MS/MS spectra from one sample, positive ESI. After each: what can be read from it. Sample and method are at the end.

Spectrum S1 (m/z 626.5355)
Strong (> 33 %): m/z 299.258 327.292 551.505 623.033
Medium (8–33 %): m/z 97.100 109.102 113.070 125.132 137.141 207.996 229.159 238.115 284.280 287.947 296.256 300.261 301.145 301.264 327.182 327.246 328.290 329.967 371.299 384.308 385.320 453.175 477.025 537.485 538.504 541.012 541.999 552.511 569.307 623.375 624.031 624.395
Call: Precursor loses C2H5NO2 to 551.505. By mass alone: 125.132 C9H17+, 109.102 C8H13+, 97.100 C7H13+. Formula: undetermined. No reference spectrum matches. Eluted at 8.3 min.

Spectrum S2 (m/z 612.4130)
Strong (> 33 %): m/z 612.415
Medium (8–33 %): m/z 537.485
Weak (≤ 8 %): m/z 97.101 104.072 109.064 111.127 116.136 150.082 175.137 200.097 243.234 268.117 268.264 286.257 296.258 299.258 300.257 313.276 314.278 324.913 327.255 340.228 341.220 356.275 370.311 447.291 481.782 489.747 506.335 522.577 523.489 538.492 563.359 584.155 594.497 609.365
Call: By mass alone: 104.072 C4H10NO2+, 97.101 C7H13+. Formula: undetermined. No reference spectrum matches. Eluted at 8.3 min.

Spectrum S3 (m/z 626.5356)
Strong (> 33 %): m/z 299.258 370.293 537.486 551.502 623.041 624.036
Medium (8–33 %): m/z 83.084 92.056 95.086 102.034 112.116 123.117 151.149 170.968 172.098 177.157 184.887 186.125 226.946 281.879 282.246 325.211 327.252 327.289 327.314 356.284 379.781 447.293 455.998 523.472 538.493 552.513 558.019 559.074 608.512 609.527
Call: Precursor loses C2H5NO2 to 551.502. By mass alone: 83.084 C6H11+. Formula: undetermined. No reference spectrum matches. Eluted at 8.5 min.

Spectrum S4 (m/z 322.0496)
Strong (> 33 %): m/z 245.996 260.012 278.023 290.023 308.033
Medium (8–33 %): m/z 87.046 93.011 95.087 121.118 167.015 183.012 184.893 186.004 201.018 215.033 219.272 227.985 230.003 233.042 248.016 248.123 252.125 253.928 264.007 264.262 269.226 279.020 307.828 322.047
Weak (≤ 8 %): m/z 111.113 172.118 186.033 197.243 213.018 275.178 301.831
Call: Precursor loses CH4O to 290.023. By mass alone: 95.087 C7H11+, 87.046 C4H7O2+. Candidate ion formulas, none certain: C13H12N3O5S+ (score 0.49, explains 83%). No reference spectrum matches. Eluted at 8.7 min.

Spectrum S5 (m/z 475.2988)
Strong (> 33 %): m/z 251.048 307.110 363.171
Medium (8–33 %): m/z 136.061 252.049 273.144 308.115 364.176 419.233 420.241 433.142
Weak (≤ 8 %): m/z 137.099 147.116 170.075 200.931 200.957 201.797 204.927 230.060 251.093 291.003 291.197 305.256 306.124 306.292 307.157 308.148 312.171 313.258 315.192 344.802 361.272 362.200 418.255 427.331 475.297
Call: [M+H]+ of C28H43O4P; best candidate, uncertain: bis(2,4-ditert-butylphenyl) hydrogen phosphate, CC(C)(C)c1ccc(OP(=O)(O)Oc2ccc(C(C)(C)C)cc2C(C)(C)C)c(C(C)(C)C)c1. Likely class: Organic phosphoric acids and derivatives. Confidence 0.65. Eluted at 8.8 min.
Peaks:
- m/z 147.116 C11H15+
- m/z 307.110 C16H20O4P+ (C12H24 lost)
- m/z 363.171 C20H28O4P+ (C8H16 lost)
- m/z 419.233 C24H36O4P+ (C4H8 lost)
- m/z 475.297 precursor
Chance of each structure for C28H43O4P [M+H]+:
- bis(2,4-ditert-butylphenyl) hydrogen phosphate, CC(C)(C)c1ccc(OP(=O)(O)Oc2ccc(C(C)(C)C)cc2C(C)(C)C)c(C(C)(C)C)c1 (0.65)
- none of these (0.35)

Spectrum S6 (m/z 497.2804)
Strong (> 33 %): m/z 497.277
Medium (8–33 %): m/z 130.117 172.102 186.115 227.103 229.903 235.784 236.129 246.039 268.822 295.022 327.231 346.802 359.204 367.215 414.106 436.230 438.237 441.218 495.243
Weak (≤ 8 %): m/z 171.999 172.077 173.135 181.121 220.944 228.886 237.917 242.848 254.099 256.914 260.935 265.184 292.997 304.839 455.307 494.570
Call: Ion formula C28H43NaO4P+; adduct and structure open. This ion alone may not settle the call. Eluted at 8.9 min.

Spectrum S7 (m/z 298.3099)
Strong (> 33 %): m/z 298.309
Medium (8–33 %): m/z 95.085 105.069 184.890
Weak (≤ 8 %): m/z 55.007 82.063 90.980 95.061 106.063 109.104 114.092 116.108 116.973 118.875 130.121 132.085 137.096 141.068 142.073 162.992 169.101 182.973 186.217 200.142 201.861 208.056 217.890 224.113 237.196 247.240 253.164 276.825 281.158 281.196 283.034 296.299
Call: Ion formula probably C19H40NO+. A better scan would help confirm this. Eluted at 9.1 min.

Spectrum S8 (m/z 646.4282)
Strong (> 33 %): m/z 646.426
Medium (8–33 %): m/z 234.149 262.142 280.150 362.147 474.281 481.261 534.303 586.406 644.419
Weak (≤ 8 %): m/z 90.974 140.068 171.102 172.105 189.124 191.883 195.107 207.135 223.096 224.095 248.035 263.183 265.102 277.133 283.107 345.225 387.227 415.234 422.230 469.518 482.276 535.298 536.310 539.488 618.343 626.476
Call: Ion formula probably C35H61NNaO8+. A better scan would help confirm this. Confidence 0.74. Eluted at 9.3 min.
Peaks:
- m/z 140.068 C5H11NNaO2+
- m/z 171.102 C9H15O3+
- m/z 189.124 C11H18NaO+
- m/z 207.135 C11H20NaO2+
- m/z 263.183 C13H27O5+
- m/z 280.150 C13H23NNaO4+
- m/z 474.281 C25H41NNaO6+ (C10H20O2 lost)
- m/z 534.303 C27H45NNaO8+ (C8H16 lost)
- m/z 586.406 C33H57NNaO6+ (C2H4O2 lost)

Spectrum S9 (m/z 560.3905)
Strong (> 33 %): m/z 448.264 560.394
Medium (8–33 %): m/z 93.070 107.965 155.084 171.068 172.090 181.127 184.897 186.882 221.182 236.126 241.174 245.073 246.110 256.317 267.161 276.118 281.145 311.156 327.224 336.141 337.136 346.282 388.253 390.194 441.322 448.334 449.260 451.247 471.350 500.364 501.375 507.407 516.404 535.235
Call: Ion C31H55NNaO6+, likely [M+Na]+ of C31H55NO6; structure open. A better scan would help confirm this. Confidence 0.78. Eluted at 9.3 min.
Peaks:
- m/z 93.070 C7H9+
- m/z 267.161 C15H23O4+
- m/z 276.118 C13H19NNaO4+
- m/z 336.141 C15H23NNaO6+
- m/z 448.264 C23H39NNaO6+ (C8H16 lost)
- m/z 507.407 C31H55O5+ (NNaO lost)
- m/z 516.404 C30H55NNaO4+ (CO2 lost)
- m/z 560.394 precursor

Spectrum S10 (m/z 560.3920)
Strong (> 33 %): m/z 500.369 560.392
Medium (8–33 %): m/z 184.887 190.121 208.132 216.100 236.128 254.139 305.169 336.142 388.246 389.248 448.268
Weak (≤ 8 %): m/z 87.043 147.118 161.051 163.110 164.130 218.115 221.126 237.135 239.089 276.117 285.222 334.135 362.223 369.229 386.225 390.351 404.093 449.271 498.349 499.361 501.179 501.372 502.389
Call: Ion C31H55NNaO6+, likely [M+Na]+ of C31H55NO6; structure open. Confidence 0.77. Eluted at 9.4 min.
Peaks:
- m/z 87.043 C4H7O2+
- m/z 147.118 C11H15+
- m/z 164.130 C7H18NO3+
- m/z 237.135 C10H21O6+
- m/z 305.169 C16H26NaO4+
- m/z 336.142 C15H23NNaO6+
- m/z 388.246 C21H35NNaO4+ (C10H20O2 lost)
- m/z 448.268 C23H39NNaO6+ (C8H16 lost)
- m/z 500.369 C29H51NNaO4+ (C2H4O2 lost)
- m/z 560.392 precursor

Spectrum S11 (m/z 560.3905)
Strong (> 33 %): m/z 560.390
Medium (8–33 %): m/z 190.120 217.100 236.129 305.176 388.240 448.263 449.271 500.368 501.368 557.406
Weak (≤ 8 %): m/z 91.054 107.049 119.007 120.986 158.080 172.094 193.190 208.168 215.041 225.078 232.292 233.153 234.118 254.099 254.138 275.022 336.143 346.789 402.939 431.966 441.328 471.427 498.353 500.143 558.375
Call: Ion C31H55NNaO6+, likely [M+Na]+ of C31H55NO6; structure open. A better scan would help confirm this. Confidence 0.78. Eluted at 9.5 min.
Peaks:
- m/z 107.049 C7H7O+
- m/z 172.094 C6H15NNaO3+
- m/z 190.120 C10H17NNaO+
- m/z 236.129 C13H18NO3+
- m/z 336.143 C15H23NNaO6+
- m/z 448.263 C23H39NNaO6+ (C8H16 lost)
- m/z 500.368 C29H51NNaO4+ (C2H4O2 lost)
- m/z 560.390 precursor

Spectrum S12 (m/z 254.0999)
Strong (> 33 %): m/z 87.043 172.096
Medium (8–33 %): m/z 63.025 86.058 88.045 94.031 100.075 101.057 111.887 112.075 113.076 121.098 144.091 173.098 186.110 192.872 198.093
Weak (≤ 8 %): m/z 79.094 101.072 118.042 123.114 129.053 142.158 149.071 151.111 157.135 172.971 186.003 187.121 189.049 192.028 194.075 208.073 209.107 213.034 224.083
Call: Ion formula probably C10H17NNaO5+. Confidence 0.57. Eluted at 9.7 min.
Peaks:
- m/z 63.025 C5H3+ (C5H14NNaO5 lost)
- m/z 87.043 C4H7O2+ (C6H10NNaO3 lost)
- m/z 100.075 C5H10NO+ (C5H7NaO4 lost)
- m/z 151.111 C8H16NaO+ (C2HNO4 lost)
Chance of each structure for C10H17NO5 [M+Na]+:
- 2-[acetyl(2-acetyloxyethyl)amino]ethyl acetate, CC(=O)OCCN(CCOC(C)=O)C(C)=O (0.38)
- none of these (0.62)

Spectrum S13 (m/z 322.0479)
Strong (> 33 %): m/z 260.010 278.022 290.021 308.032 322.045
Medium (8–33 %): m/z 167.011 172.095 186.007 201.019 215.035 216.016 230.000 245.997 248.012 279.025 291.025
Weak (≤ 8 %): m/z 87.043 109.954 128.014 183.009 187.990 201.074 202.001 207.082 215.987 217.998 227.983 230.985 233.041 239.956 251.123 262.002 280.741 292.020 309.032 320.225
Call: Precursor loses CH4O to 290.021. By mass alone: 87.043 C4H7O2+. Formula: undetermined. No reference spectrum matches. Eluted at 9.8 min.

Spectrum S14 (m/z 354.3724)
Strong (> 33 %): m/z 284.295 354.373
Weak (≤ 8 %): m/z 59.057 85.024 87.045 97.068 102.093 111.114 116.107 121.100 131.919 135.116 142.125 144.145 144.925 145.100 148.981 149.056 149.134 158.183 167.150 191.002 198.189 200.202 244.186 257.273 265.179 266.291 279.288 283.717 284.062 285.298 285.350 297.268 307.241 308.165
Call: Ion C23H48NO+, likely [M+H]+ of C23H47NO; structure open. Likely class: Fatty Acyls. Confidence 0.81. Eluted at 9.9 min.
Peaks:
- m/z 116.107 C6H14NO+
- m/z 121.100 C9H13+
- m/z 135.116 C10H15+
- m/z 149.134 C11H17+
- m/z 200.202 C12H26NO+ (C11H22 lost)
- m/z 284.295 C18H38NO+ (C5H10 lost)
- m/z 354.373 precursor

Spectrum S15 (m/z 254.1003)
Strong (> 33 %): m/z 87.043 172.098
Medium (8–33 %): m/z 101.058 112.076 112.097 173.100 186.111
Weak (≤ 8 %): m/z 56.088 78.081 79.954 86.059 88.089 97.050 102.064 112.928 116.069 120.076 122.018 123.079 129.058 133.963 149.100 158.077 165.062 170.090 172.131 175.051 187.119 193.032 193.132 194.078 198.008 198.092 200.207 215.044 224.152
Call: [M+Na]+ of C10H17NO5; best candidate, uncertain: 2-[acetyl(2-acetyloxyethyl)amino]ethyl acetate, CC(=O)OCCN(CCOC(C)=O)C(C)=O. A better scan would help confirm this. Confidence 0.53. Eluted at 10.3 min.
Peaks:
- m/z 86.059 C4H8NO+ (C6H9NaO4 lost)
- m/z 87.043 C4H7O2+ (C6H10NNaO3 lost)
- m/z 101.058 C5H9O2+ (C5H8NNaO3 lost)
- m/z 112.076 C6H10NO+ (C4H7NaO4 lost)
- m/z 116.069 C5H10NO2+ (C5H7NaO3 lost)
- m/z 172.098 C8H14NO3+ (C2H3NaO2 lost)
- m/z 194.078 C8H13NNaO3+ (C2H4O2 lost)
Chance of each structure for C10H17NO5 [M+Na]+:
- 2-[acetyl(2-acetyloxyethyl)amino]ethyl acetate, CC(=O)OCCN(CCOC(C)=O)C(C)=O (0.53)
- none of these (0.47)

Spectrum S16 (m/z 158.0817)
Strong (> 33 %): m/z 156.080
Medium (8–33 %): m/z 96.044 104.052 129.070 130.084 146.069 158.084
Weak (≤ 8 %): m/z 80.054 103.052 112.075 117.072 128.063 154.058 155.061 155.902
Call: Ion formula probably C7H12NO3+. A better scan would help confirm this. Some main peaks are unassigned, so the spectrum may be mixed. Eluted at 10.8 min.

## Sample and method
Source given for the study: environmental samples
Mass spectrometer: maXis
Preparation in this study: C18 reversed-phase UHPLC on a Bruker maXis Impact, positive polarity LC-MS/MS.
Material: bacterial isolate
Setting: cave
Data set: Cave Bacteria Metabolic Profiling
